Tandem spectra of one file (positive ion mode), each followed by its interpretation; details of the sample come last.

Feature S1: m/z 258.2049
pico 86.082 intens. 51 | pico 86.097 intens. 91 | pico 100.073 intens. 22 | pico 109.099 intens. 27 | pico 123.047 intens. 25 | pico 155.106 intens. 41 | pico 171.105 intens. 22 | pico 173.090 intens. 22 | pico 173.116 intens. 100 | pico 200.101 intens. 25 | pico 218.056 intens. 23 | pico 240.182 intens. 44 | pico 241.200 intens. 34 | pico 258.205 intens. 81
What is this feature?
Best ion formula, uncertain: C14H28NO3+. Retention time: 5.3 min.

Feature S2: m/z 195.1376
pico 81.070 intens. 6 <C6H9+ loss of C6H10O2> | pico 91.060 intens. 5 | pico 93.051 intens. 8 | pico 93.070 intens. 9 <C7H9+ loss of C5H10O2> | pico 99.044 intens. 8 <C5H7O2+ loss of C7H12> | pico 107.086 intens. 8 <C8H11+ loss of C4H8O2> | pico 111.080 intens. 6 <C7H11O+ loss of C5H8O> | pico 119.087 intens. 6 <C9H11+ loss of C3H8O2> | pico 133.100 intens. 12 <C10H13+ loss of C2H6O2> | pico 149.134 intens. 32 <C11H17+ loss of CH2O2> | pico 159.122 intens. 11 | pico 167.045 intens. 6 | pico 177.125 intens. 20 | pico 195.136 intens. 100 <C12H19O2+ precursor>
Which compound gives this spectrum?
Ion C12H19O2+, likely [M+H]+ of C12H18O2; structure open. Retention time: 5.3 min.
Candidates for C12H18O2 [M+H]+, with the chance of each: Cnidilide, CCCCC1OC(=O)C2C=CCCC12 0.18; Cucujolide IV, CC1CCCC=CCC=CCC(=O)O1 0.12; 8-methyl-9-oxatricyclo[6.2.2.02,7]dodecan-10-one, CC12CCC(C(=O)O1)C1CCCCC12 0.04; O=C1OC2(CCCC2)C2CCCCC12 0.04; none of these 0.62

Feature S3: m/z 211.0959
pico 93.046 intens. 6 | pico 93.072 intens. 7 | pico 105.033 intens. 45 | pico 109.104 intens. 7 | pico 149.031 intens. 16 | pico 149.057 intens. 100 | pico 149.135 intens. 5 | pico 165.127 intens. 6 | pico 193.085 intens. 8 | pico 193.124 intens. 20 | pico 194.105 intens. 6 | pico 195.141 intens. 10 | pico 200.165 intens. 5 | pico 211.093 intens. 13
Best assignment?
Best ion formula, uncertain: C11H15O4+. This scan alone may not settle the call. Much of the strong signal is not assigned to this ion. Retention time: 5.3 min.

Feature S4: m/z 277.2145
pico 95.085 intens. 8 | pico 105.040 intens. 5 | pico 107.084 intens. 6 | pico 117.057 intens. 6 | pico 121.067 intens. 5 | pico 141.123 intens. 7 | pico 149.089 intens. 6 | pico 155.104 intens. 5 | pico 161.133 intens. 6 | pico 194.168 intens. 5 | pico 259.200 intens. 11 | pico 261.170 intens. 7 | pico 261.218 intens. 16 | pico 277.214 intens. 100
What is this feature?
The ion is C18H29O2+. This scan alone may not settle the call. Retention time: 5.4 min.

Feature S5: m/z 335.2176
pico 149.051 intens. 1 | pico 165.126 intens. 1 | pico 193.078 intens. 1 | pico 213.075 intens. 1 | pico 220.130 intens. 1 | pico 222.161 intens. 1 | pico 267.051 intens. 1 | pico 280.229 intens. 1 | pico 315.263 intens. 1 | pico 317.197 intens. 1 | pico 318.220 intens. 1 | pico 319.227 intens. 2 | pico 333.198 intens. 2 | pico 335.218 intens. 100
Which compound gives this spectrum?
Best ion formula, uncertain: C20H31O4+. This scan alone may not settle the call. Retention time: 5.2 min.

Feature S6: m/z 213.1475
pico 91.057 intens. 10 | pico 93.070 intens. 28 <C7H9+ loss of C5H12O3> | pico 97.067 intens. 9 | pico 133.102 intens. 12 <C10H13+ loss of C2H8O3> | pico 135.104 intens. 9 | pico 135.122 intens. 11 | pico 149.099 intens. 13 | pico 149.129 intens. 42 | pico 150.140 intens. 10 | pico 159.115 intens. 11 | pico 167.137 intens. 11 | pico 177.122 intens. 25 | pico 195.138 intens. 100 <C12H19O2+ loss of H2O> | pico 196.143 intens. 9
Best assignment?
Ion C12H21O3+, likely [M+H]+ of C12H20O3; structure open. Retention time: 5.3 min.

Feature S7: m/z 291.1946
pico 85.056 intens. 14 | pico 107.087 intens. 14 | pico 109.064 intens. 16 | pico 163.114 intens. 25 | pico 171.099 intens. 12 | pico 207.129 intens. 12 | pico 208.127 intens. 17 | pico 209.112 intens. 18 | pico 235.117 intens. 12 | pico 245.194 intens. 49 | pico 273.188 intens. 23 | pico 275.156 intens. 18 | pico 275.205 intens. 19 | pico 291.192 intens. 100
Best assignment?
Best ion formula, uncertain: C18H27O3+. Much of the strong signal is not assigned to this ion. Retention time: 5.3 min.

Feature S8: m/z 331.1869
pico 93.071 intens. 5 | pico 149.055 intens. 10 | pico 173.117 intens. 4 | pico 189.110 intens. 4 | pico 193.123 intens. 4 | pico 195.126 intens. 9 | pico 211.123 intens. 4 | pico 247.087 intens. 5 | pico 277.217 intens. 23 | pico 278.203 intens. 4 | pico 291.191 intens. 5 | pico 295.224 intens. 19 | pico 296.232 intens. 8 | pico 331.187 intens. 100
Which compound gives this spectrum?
Best ion formula, uncertain: C20H27O4+. This scan alone may not settle the call. Retention time: 5.3 min.

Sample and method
Organism: Homo sapiens
Acquired on: maXis
Method: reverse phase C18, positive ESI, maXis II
Clinical group: deceased
Treatment: decomposition of donor body outdoors
Extract: 80% methanol
Material: skin swab
Data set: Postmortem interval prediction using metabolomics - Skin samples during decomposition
